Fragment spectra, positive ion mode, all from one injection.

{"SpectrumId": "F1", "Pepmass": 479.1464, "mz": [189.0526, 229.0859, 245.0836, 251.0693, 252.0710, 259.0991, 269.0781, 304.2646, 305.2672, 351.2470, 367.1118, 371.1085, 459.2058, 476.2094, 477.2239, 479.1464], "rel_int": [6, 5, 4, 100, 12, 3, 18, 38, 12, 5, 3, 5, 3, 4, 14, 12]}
Ion formula C28H24NaO6+; adduct and structure open. A better scan would help confirm this. (p = 0.97). RT 6.1 min.
Peak formulas, by exact mass: m/z 479.1464 precursor; m/z 371.1085 C27H15O2+; m/z 269.0781 C14H14NaO4+; m/z 251.0693 C16H11O3+; m/z 229.0859 C14H13O3+; m/z 189.0526 C9H10NaO3+

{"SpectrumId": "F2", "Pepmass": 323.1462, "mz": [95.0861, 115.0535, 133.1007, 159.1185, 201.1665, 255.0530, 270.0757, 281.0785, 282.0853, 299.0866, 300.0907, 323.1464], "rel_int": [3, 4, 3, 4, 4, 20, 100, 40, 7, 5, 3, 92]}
Ion formula probably C15H24NaO6+. May be an in-source fragment. Some main peaks are unassigned, so the spectrum may be mixed. RT 6.1 min.

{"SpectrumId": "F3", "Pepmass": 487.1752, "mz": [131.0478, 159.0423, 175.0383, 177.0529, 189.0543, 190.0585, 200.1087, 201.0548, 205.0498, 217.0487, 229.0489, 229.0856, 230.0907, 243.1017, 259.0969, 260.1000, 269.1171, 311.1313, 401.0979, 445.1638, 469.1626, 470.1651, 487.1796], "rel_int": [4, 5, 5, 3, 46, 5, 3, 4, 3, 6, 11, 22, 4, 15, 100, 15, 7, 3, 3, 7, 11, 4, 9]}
Likely formula C29H26O7 ([M+H]+, ion C29H27O7+). This ion alone may not settle the call. (p = 0.86). RT 6.1 min.
Peak formulas, by exact mass: m/z 487.1796 precursor; m/z 469.1626 C29H25O6+ (loss of H2O); m/z 445.1638 C27H25O6+ (loss of C2H2O); m/z 269.1171 C17H17O3+; m/z 259.0969 C15H15O4+; m/z 243.1017 C15H15O3+; m/z 229.0856 C14H13O3+; m/z 229.0489 C13H9O4+; m/z 217.0487 C12H9O4+; m/z 201.0548 C12H9O3+; m/z 189.0543 C11H9O3+; m/z 175.0383 C10H7O3+

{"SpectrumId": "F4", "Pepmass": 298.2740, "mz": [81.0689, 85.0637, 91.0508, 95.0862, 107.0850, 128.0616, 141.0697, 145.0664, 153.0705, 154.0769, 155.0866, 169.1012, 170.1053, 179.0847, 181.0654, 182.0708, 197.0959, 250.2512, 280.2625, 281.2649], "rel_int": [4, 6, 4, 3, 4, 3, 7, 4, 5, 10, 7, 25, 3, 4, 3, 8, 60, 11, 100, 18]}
Ion formula C18H36NO2+; adduct and structure open. A better scan would help confirm this. RT 6.2 min.

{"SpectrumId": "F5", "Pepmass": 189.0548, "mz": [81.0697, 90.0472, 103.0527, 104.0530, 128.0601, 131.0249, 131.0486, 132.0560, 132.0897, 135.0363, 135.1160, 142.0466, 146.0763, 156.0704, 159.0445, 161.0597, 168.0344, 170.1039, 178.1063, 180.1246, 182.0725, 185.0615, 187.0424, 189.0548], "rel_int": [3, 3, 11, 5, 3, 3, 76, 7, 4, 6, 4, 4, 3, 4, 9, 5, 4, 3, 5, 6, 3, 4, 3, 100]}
Ion formula C11H9O3+; adduct and structure open. A better scan would help confirm this. (p = 0.93). RT 6.3 min.
Peak formulas, by exact mass: m/z 189.0548 precursor; m/z 161.0597 C10H9O2+ (loss of CO); m/z 159.0445 C10H7O2+ (loss of CH2O); m/z 131.0486 C9H7O+ (loss of C2H2O2)
Candidates, with the chance of each: benzo[f][1,3]benzodioxol-5-ol, Oc1cccc2cc3c(cc12)OCO3 as [M+H]+, p=4%; 3-(1,3-benzodioxol-5-yl)-2-methylprop-2-enoic acid, CC(=Cc1ccc2c(c1)OCO2)C(=O)O as [M+H-H2O]+, p=4%; 4-(1,3-benzodioxol-5-yl)but-3-yn-2-one, CC(=O)C#Cc1ccc2c(c1)OCO2 as [M+H]+, p=4%; other, p=88%

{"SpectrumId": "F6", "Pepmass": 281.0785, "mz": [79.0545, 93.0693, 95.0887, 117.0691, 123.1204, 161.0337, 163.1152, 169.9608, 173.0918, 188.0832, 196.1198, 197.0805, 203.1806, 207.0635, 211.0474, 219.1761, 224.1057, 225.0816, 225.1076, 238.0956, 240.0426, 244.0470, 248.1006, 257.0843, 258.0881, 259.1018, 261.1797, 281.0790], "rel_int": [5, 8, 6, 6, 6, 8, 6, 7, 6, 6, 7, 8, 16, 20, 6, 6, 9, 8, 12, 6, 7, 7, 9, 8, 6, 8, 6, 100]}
Ion formula probably C15H14NaO4+. A better scan would help confirm this. RT 6.3 min.

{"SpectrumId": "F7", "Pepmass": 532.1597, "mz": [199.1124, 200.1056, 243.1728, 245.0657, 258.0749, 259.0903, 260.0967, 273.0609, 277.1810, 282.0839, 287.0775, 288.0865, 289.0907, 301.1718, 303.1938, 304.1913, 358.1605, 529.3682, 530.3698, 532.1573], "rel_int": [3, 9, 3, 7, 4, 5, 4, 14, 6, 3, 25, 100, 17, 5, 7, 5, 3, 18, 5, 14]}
Likely formula C29H25NO9 ([M+H]+, ion C29H26NO9+). (p = 0.76). RT 6.3 min.
Peak formulas, by exact mass: m/z 532.1573 precursor; m/z 288.0865 C15H14NO5+; m/z 287.0775 C12H15O8+; m/z 273.0609 C11H13O8+; m/z 245.0657 C10H13O7+
Candidates for C29H25NO9 [M+H]+, with the chance of each: COc1cc(O)c2c(=O)c3ccc(O)c(OC4c5c(ccc6ccc(=O)oc56)OC(C)(C)C4O)c3n(C)c2c1, p=45%; other, p=55%

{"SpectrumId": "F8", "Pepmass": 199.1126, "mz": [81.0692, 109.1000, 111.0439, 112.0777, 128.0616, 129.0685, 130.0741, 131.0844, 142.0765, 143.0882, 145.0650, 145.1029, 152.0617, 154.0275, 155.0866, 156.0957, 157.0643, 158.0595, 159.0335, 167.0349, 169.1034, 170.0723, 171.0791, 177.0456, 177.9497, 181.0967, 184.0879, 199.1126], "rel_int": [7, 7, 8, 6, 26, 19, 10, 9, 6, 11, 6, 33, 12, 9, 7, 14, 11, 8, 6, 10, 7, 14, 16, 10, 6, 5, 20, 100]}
Ion formula C14H15O+; adduct and structure open. A better scan would help confirm this. RT 6.4 min.

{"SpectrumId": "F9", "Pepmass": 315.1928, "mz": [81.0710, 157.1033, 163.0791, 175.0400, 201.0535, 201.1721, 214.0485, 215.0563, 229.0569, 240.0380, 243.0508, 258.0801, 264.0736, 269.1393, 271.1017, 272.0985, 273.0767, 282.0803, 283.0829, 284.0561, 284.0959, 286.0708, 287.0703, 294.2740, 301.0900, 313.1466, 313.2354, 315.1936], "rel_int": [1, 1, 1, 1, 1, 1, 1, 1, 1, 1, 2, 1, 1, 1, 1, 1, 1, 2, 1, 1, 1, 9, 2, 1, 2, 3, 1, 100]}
Ion formula C18H28NaO3+; adduct and structure open. This ion alone may not settle the call. RT 6.4 min.

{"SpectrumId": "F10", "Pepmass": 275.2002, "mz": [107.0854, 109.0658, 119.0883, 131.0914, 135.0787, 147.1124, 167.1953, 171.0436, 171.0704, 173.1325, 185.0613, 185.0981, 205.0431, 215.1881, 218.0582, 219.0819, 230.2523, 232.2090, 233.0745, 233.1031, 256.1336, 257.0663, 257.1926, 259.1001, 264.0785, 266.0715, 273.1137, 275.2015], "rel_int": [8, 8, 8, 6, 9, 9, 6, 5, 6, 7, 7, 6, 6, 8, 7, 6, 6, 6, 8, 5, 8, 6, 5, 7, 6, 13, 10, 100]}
Ion formula probably C18H27O2+. RT 6.4 min.

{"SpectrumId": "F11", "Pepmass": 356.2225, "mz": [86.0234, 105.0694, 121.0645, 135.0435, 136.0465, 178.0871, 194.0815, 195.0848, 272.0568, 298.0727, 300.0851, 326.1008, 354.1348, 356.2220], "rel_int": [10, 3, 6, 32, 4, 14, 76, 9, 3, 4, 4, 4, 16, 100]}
Ion formula probably C22H30NO3+. (p = 0.75). RT 6.4 min.
Peak formulas, by exact mass: m/z 356.2220 precursor; m/z 194.0815 C10H12NO3+; m/z 178.0871 C10H12NO2+; m/z 135.0435 C8H7O2+; m/z 121.0645 C8H9O+; m/z 86.0234 C3H4NO2+

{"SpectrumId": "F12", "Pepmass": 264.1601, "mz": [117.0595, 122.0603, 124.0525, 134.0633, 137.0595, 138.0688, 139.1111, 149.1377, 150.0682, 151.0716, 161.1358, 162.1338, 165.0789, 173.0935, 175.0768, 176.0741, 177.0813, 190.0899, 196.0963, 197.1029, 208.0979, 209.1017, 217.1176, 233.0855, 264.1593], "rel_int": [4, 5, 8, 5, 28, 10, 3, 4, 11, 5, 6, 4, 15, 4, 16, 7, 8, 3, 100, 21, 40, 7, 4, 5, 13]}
Likely formula C15H21NO3 ([M+H]+, ion C15H22NO3+). A better scan would help confirm this. (p = 0.83). RT 6.5 min.
Peak formulas, by exact mass: m/z 264.1593 precursor; m/z 208.0979 C11H14NO3+ (loss of C4H8); m/z 196.0963 C10H14NO3+ (loss of C5H8); m/z 165.0789 C9H11NO2+•; m/z 150.0682 C9H10O2+•; m/z 137.0595 C8H9O2+; m/z 122.0603 C7H8NO+

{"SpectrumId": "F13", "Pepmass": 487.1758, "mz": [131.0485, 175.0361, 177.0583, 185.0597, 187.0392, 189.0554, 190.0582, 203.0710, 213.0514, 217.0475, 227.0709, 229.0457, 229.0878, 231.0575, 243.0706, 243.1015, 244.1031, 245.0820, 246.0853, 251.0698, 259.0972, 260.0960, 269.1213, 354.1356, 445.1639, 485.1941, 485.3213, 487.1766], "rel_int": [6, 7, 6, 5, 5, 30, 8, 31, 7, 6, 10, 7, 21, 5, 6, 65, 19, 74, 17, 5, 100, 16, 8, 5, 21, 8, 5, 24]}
Likely formula C29H26O7 ([M+H]+, ion C29H27O7+). (p = 0.86). RT 6.5 min.
Peak formulas, by exact mass: m/z 487.1766 precursor; m/z 445.1639 C27H25O6+ (loss of C2H2O); m/z 259.0972 C15H15O4+; m/z 251.0698 C16H11O3+; m/z 245.0820 C14H13O4+; m/z 243.1015 C15H15O3+; m/z 227.0709 C14H11O3+; m/z 203.0710 C12H11O3+; m/z 189.0554 C11H9O3+; m/z 187.0392 C11H7O3+; m/z 185.0597 C12H9O2+; m/z 131.0485 C9H7O+

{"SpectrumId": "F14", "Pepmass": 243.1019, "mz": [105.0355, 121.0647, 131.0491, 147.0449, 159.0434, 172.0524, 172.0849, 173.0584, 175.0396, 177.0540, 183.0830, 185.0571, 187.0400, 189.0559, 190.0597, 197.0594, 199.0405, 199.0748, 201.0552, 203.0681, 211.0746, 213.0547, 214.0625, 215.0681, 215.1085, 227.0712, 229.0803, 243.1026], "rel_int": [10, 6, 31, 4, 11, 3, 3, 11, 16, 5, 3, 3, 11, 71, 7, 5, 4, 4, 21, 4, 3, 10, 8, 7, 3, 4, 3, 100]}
Ion formula C15H15O3+; adduct and structure open. Likely class: Coumarins and derivatives. (p = 1.00). RT 6.5 min.
Peak formulas, by exact mass: m/z 243.1026 precursor; m/z 227.0712 C14H11O3+ (loss of CH4); m/z 214.0625 C13H10O3+•; m/z 213.0547 C13H9O3+ (loss of C2H6); m/z 211.0746 C14H11O2+ (loss of CH4O); m/z 201.0552 C12H9O3+ (loss of C3H6); m/z 199.0748 C13H11O2+ (loss of C2H4O); m/z 197.0594 C13H9O2+ (loss of C2H6O); m/z 187.0400 C11H7O3+ (loss of C4H8); m/z 177.0540 C10H9O3+ (loss of C5H6); m/z 175.0396 C10H7O3+ (loss of C5H8); m/z 159.0434 C10H7O2+ (loss of C5H8O); m/z 147.0449 C9H7O2+ (loss of C6H8O); m/z 131.0491 C9H7O+; m/z 121.0647 C8H9O+

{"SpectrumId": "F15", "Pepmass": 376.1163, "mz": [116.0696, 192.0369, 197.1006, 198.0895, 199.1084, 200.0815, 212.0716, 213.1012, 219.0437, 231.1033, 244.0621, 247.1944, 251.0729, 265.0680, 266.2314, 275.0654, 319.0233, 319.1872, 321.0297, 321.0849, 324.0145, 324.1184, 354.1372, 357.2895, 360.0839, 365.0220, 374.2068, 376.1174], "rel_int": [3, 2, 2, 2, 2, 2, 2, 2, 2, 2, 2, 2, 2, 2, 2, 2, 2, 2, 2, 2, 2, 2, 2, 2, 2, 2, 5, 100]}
Ion formula probably C20H19NNaO5+. A better scan would help confirm this. RT 6.5 min.

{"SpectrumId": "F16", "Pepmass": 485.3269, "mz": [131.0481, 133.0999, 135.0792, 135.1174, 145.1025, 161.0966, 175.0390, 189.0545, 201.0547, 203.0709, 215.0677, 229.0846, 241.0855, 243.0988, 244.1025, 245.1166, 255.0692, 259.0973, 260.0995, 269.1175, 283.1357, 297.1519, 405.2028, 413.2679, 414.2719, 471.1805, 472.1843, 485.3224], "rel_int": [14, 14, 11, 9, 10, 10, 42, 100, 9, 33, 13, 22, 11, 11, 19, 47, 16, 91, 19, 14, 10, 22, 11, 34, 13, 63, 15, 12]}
Likely formula C30H44O5 ([M+H]+, ion C30H45O5+). (p = 0.74). RT 6.7 min.
Peak formulas, by exact mass: m/z 485.3224 precursor; m/z 413.2679 C26H37O4+ (loss of C4H8O); m/z 269.1175 C17H17O3+; m/z 259.0973 C15H15O4+; m/z 245.1166 C15H17O3+; m/z 241.0855 C15H13O3+; m/z 203.0709 C12H11O3+; m/z 201.0547 C12H9O3+; m/z 189.0545 C11H9O3+; m/z 175.0390 C10H7O3+; m/z 161.0966 C11H13O+; m/z 135.1174 C10H15+

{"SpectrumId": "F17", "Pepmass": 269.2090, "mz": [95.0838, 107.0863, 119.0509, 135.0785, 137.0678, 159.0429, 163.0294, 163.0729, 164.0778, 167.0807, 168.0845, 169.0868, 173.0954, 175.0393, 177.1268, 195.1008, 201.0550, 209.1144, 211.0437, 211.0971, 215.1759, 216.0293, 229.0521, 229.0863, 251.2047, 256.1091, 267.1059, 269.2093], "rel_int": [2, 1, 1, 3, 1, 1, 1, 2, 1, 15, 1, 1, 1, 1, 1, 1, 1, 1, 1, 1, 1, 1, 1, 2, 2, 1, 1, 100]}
No confident match or formula. RT 6.7 min.

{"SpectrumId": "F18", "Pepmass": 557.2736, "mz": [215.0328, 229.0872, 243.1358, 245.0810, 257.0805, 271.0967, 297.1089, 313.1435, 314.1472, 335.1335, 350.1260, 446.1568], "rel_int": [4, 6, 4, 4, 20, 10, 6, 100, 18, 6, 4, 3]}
Ion formula probably C31H41O9+. (p = 0.81). RT 6.7 min.
Peak formulas, by exact mass: m/z 335.1335 C14H23O9+; m/z 313.1435 C19H21O4+; m/z 271.0967 C16H15O4+; m/z 257.0805 C15H13O4+; m/z 245.0810 C14H13O4+

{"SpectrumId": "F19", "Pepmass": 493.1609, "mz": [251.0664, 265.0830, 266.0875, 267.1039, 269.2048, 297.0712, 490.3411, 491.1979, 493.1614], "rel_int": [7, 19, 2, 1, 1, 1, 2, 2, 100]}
Likely formula C29H26O6 ([M+Na]+, ion C29H26NaO6+). A better scan would help confirm this. (p = 0.78). RT 6.7 min.
Peak formulas, by exact mass: m/z 493.1614 precursor; m/z 265.0830 C15H14NaO3+

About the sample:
Organism: Citrus sinensis
Instrument: maXis 4G
Preparation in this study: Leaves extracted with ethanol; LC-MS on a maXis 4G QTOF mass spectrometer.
Method: maXis 4G LC-MS
Extract: ethanol
Material: leaf
Project: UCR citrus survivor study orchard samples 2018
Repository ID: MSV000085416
